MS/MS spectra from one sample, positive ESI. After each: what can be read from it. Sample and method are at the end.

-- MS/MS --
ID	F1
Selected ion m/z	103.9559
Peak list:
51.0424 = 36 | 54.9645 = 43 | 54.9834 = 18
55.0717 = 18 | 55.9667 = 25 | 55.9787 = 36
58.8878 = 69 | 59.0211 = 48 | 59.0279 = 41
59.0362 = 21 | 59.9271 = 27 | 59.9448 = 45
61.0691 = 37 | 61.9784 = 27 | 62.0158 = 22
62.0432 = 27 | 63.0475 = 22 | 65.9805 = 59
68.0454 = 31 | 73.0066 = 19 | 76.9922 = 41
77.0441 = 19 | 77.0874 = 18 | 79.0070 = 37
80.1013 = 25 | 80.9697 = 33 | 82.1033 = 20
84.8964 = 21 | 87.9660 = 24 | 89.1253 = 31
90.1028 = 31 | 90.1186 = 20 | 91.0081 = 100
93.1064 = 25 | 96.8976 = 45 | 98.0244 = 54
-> No confident formula. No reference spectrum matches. It comes off at 12.8 min. CE 15.

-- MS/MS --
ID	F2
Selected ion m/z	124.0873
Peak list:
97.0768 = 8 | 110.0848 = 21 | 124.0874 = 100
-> Composition C6H10N3+; not identified further. A better scan would help confirm this. It comes off at 12.9 min. CE 15.

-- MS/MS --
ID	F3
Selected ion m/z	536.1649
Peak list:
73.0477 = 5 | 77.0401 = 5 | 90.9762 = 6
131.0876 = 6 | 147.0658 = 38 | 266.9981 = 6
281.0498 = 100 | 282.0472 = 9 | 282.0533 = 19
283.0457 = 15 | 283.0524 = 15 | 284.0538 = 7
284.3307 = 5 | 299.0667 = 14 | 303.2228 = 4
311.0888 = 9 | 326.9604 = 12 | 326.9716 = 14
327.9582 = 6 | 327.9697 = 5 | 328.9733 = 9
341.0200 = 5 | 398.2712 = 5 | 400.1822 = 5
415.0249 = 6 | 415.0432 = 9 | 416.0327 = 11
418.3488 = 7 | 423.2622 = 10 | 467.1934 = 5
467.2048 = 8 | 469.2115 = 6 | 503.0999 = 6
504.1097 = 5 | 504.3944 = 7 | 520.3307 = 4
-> Likely siloxane background ion. A better scan would help confirm this. Estimated probability 0.93. It comes off at 12.9 min. CE 15.

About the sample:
Instrument: Waters SYNAPT G2-S
